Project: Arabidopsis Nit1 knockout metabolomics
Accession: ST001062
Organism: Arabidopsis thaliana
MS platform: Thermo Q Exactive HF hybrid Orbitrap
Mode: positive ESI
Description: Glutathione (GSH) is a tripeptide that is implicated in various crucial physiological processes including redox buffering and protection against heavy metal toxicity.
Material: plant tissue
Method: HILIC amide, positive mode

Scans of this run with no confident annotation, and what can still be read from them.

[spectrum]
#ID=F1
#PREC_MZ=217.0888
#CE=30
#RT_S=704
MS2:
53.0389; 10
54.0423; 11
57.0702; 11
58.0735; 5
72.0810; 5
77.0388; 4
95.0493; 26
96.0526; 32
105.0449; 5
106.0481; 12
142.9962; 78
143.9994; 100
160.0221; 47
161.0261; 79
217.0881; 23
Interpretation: Reads as magnesium adduct ion (MgC4H16N3O4Na+).

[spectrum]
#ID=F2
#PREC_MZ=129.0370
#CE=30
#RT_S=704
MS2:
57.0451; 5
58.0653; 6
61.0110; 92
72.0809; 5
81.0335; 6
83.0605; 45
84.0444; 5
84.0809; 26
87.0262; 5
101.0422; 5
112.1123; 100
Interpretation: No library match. Formula: undetermined. Low-mass fragments fit 83.0605 C4H7N2+, 81.0335 C5H5O+. The spectrum may be mixed.

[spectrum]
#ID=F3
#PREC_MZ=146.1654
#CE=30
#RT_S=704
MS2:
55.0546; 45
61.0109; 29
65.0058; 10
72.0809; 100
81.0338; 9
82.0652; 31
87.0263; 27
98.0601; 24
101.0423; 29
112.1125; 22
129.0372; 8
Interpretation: [M+H]+ of C7H19N3; best candidate, uncertain: spermidine, NCCCCNCCCN. The spectrum may be mixed.

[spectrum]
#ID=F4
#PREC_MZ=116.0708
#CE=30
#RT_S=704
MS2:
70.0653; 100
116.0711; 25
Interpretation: Likely formula C5H9NO2 ([M+H]+, ion C5H10NO2+). Class: Carboxylic acids and derivatives. A better scan would help confirm this.
Possible structures for C5H9NO2 [M+H]+ (probability): Proline, O=C(O)C1CCCN1 (0.32); none of these (0.68)

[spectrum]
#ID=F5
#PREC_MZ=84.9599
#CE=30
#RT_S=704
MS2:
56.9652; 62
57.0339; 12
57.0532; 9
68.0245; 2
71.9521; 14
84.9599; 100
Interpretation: Reads as inorganic or metal-containing ion.

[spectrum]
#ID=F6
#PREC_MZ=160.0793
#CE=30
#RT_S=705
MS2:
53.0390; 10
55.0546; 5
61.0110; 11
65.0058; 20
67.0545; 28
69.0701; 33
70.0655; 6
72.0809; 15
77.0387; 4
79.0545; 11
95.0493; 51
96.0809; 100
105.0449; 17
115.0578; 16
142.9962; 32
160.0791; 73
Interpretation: [M+H]+ of C7H13NOS; best candidate, uncertain: 6-methylsulfinylhexanenitrile, C[S+]([O-])CCCCCC#N.
Possible structures for C7H13NOS [M+H]+ (probability): 6-methylsulfinylhexanenitrile, C[S+]([O-])CCCCCC#N (0.51); 6-(methylthio)hexanenitrile oxide, CSCCCCCC#[N+][O-] (0.07); none of these (0.42)

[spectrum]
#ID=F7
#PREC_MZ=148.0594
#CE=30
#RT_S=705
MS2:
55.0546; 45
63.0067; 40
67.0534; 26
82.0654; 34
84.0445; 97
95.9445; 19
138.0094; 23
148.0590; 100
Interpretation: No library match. Formula: undetermined. Low-mass fragments fit 84.0445 C4H6NO+, 82.0654 C5H8N+.

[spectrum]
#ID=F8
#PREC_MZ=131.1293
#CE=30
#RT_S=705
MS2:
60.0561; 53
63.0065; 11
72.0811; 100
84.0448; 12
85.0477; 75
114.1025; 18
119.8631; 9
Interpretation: [M+H]+ of C5H14N4; best candidate, uncertain: Agmatine, N=C(N)NCCCCN. Class: Organonitrogen compounds.
Possible structures for C5H14N4 [M+H]+ (probability): Agmatine, N=C(N)NCCCCN (0.69); none of these (0.31)

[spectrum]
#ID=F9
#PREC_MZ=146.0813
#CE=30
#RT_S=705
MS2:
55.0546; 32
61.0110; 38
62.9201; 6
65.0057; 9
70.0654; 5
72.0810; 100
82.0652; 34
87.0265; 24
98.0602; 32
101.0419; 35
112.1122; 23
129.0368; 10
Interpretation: Likely formula C6H11NO3 ([M+H]+, ion C6H12NO3+). Class: Carboxylic acids and derivatives. The spectrum may be mixed.
Possible structures for C6H11NO3 [M+H]+ (probability): 2-formamido-3-methylbutanoic acid, CC(C)C(NC=O)C(=O)O (0.07); 3-amino-4-methyl-2-oxopentanoic acid, CC(C)C(N)C(=O)C(=O)O (0.05); N-Isobutyrylglycine, CC(C)C(=O)NCC(=O)O (0.04); none of these (0.84)

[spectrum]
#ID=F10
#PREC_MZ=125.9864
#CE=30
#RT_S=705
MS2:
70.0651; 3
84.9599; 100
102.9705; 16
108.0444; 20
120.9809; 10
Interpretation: Reads as calcium adduct ion (CaC3H4NO2+).

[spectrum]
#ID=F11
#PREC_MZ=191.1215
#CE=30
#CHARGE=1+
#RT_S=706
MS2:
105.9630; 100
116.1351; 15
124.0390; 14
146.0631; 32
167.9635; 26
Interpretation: Reads as inorganic or metal-containing ion. A better scan would help confirm this.

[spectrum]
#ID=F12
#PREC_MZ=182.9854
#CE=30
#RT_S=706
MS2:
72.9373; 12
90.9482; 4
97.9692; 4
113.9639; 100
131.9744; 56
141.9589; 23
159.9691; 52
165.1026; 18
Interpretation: Reads as inorganic or metal-containing ion.

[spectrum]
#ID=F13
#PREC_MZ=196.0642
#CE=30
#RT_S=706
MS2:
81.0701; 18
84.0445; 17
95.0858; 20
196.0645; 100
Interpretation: Best ion formula, uncertain: C6H14NO4S+. A better scan would help confirm this. The spectrum may be mixed.

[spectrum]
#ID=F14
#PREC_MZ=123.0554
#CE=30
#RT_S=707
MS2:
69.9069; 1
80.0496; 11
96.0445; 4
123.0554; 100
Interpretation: Tentatively Nicotinamide, NC(=O)c1cccnc1 or a related isomer (C6H6N2O, [M+H]+).
Possible structures for C6H6N2O [M+H]+ (probability): Nicotinamide, NC(=O)c1cccnc1 (0.48); Isonicotinamide, NC(=O)c1ccncc1 (0.20); none of these (0.32)

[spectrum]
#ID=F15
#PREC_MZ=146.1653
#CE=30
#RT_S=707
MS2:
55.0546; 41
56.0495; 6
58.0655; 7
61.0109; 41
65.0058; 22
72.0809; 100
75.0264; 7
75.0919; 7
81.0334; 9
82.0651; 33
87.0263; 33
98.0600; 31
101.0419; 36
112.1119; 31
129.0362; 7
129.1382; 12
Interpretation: [M+H]+ of C7H19N3; best candidate, uncertain: spermidine, NCCCCNCCCN. Much of the strong signal is not assigned to this ion. The spectrum may be mixed.
